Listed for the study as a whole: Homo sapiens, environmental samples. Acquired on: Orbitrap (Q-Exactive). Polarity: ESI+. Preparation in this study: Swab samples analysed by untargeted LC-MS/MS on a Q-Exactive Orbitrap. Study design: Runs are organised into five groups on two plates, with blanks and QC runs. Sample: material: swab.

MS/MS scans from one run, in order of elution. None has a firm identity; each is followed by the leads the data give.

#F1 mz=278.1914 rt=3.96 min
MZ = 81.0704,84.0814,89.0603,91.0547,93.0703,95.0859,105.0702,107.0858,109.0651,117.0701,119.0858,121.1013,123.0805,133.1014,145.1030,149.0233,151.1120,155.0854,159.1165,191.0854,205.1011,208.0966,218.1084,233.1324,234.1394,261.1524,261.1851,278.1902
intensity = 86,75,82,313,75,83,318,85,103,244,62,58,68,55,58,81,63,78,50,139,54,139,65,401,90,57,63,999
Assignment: Best ion formula, uncertain: C20H24N+. This scan alone may not settle the call. Estimated probability 0.85.
Peaks: 81.0704: C6H9+; 84.0814: C5H10N+; 91.0547: C7H7+; 93.0703: C7H9+; 95.0859: C7H11+; 105.0702: C8H9+; 107.0858: C8H11+; 117.0701: C9H9+; 119.0858: C9H11+; 121.1013: C9H13+; 133.1014: C10H13+; 155.0854: C12H11+; 159.1165: C12H15+; 191.0854: C15H11+ loss of C5H13N; 205.1011: C16H13+ loss of C4H11N; 218.1084: C17H14+•; 233.1324: C18H17+ loss of C2H7N; 278.1902: precursor

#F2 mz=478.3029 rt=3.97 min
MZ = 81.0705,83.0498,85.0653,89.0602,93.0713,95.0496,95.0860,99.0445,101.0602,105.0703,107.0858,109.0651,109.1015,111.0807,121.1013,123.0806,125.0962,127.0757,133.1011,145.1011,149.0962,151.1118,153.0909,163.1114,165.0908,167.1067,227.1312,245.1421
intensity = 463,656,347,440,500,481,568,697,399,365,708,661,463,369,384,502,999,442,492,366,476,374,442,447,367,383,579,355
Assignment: Best ion formula, uncertain: C23H44NO9+. Estimated probability 0.58.
Peaks: 81.0705: C6H9+; 83.0498: C5H7O+; 85.0653: C5H9O+; 89.0602: C4H9O2+; 95.0496: C6H7O+; 95.0860: C7H11+; 99.0445: C5H7O2+; 101.0602: C5H9O2+; 105.0703: C8H9+; 107.0858: C8H11+; 109.0651: C7H9O+; 109.1015: C8H13+; 111.0807: C7H11O+; 121.1013: C9H13+; 123.0806: C8H11O+; 125.0962: C8H13O+; 127.0757: C7H11O2+; 133.1011: C10H13+; 145.1011: C11H13+; 149.0962: C10H13O+; 151.1118: C10H15O+; 153.0909: C9H13O2+; 163.1114: C11H15O+; 165.0908: C10H13O2+; 167.1067: C10H15O2+; 227.1312: C15H17NO+•; 245.1421: C15H19NO2+•

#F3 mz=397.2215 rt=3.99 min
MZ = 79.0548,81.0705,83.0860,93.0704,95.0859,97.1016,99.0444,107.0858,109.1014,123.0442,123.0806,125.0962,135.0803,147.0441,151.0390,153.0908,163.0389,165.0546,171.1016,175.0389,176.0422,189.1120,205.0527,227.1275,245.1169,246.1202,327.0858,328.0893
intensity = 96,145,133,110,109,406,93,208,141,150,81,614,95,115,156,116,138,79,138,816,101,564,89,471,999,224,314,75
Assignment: Best ion formula, uncertain: C21H33O7+. Another ion of the same compound would help confirm this. Estimated probability 0.74.
Peaks: 79.0548: C6H7+; 81.0705: C6H9+; 83.0860: C6H11+; 93.0704: C7H9+; 95.0859: C7H11+; 97.1016: C7H13+; 99.0444: C5H7O2+; 107.0858: C8H11+; 109.1014: C8H13+; 123.0442: C7H7O2+; 123.0806: C8H11O+; 125.0962: C8H13O+; 135.0803: C9H11O+; 147.0441: C9H7O2+; 151.0390: C8H7O3+; 153.0908: C9H13O2+; 163.0389: C9H7O3+; 165.0546: C9H9O3+; 171.1016: C9H15O3+; 175.0389: C10H7O3+; 189.1120: C9H17O4+; 227.1275: C12H19O4+

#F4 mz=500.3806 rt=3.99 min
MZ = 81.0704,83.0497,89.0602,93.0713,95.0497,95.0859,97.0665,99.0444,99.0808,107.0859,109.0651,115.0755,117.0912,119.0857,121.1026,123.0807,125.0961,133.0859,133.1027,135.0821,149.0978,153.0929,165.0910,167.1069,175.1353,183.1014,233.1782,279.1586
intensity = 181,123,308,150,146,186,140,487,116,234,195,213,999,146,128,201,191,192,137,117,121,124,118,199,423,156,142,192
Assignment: Best ion formula, uncertain: C24H54NO9+. Estimated probability 0.78.
Peaks: 81.0704: C6H9+; 83.0497: C5H7O+; 89.0602: C4H9O2+; 95.0497: C6H7O+; 95.0859: C7H11+; 99.0444: C5H7O2+; 99.0808: C6H11O+; 107.0859: C8H11+; 109.0651: C7H9O+; 115.0755: C6H11O2+; 117.0912: C6H13O2+; 119.0857: C9H11+; 123.0807: C8H11O+; 125.0961: C8H13O+; 133.0859: C6H13O3+; 165.0910: C10H13O2+; 167.1069: C10H15O2+; 175.1353: C12H17N+•; 183.1014: C10H15O3+; 233.1782: C15H23NO+•

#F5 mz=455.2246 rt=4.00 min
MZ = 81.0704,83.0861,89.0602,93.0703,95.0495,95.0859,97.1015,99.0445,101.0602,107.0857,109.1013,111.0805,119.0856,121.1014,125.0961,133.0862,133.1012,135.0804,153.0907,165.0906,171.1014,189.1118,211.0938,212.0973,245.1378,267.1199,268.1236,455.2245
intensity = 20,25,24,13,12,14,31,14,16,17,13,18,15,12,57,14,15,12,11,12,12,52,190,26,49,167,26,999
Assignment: Best ion formula, uncertain: C21H36NaO9+.
Peaks: 81.0704: C6H9+; 83.0861: C6H11+; 89.0602: C4H9O2+; 93.0703: C7H9+; 95.0495: C6H7O+; 95.0859: C7H11+; 97.1015: C7H13+; 99.0445: C5H7O2+; 101.0602: C5H9O2+; 107.0857: C8H11+; 109.1013: C8H13+; 111.0805: C7H11O+; 119.0856: C9H11+; 121.1014: C9H13+; 125.0961: C8H13O+; 133.0862: C6H13O3+; 133.1012: C10H13+; 135.0804: C9H11O+; 153.0907: C9H13O2+; 165.0906: C10H13O2+; 171.1014: C9H15O3+; 189.1118: C9H17O4+; 211.0938: C9H16NaO4+; 245.1378: C12H21O5+; 267.1199: C12H20NaO5+; 455.2245: precursor

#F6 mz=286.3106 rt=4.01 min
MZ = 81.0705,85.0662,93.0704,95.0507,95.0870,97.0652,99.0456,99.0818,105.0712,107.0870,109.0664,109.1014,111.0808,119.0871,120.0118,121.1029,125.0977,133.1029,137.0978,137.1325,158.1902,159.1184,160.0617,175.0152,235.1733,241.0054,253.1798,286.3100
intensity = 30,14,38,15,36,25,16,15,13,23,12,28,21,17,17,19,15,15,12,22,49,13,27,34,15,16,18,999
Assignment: The ion is C18H40NO+. This scan alone may not settle the call.

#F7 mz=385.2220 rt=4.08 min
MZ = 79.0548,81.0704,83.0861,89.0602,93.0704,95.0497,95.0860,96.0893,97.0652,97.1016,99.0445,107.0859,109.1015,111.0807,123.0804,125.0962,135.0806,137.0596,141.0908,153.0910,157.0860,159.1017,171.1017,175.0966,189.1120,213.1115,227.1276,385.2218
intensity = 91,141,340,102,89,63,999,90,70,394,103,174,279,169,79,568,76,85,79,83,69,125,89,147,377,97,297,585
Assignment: Best ion formula, uncertain: C20H33O7+. Another ion of the same compound would help confirm this. Estimated probability 0.88.
Peaks: 79.0548: C6H7+; 81.0704: C6H9+; 83.0861: C6H11+; 89.0602: C4H9O2+; 93.0704: C7H9+; 95.0497: C6H7O+; 95.0860: C7H11+; 97.0652: C6H9O+; 97.1016: C7H13+; 99.0445: C5H7O2+; 107.0859: C8H11+; 109.1015: C8H13+; 111.0807: C7H11O+; 123.0804: C8H11O+; 125.0962: C8H13O+; 135.0806: C9H11O+; 137.0596: C8H9O2+; 141.0908: C8H13O2+; 153.0910: C9H13O2+; 157.0860: C8H13O3+; 159.1017: C8H15O3+; 171.1017: C9H15O3+; 175.0966: C8H15O4+; 189.1120: C9H17O4+; 213.1115: C11H17O4+; 227.1276: C12H19O4+; 385.2218: precursor

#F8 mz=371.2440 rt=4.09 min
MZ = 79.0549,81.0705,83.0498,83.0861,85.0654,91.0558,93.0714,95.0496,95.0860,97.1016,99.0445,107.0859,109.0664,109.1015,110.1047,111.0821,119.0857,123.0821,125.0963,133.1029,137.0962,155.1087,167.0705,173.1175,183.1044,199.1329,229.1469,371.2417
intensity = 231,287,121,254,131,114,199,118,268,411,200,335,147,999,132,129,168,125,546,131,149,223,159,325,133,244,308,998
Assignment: Best ion formula, uncertain: C20H35O6+. This scan alone may not settle the call. Estimated probability 0.56.
Peaks: 79.0549: C6H7+; 81.0705: C6H9+; 83.0498: C5H7O+; 83.0861: C6H11+; 85.0654: C5H9O+; 95.0496: C6H7O+; 95.0860: C7H11+; 97.1016: C7H13+; 99.0445: C5H7O2+; 107.0859: C8H11+; 109.1015: C8H13+; 119.0857: C9H11+; 125.0963: C8H13O+; 137.0962: C9H13O+; 167.0705: C9H11O3+; 173.1175: C9H17O3+; 199.1329: C11H19O3+; 371.2417: precursor
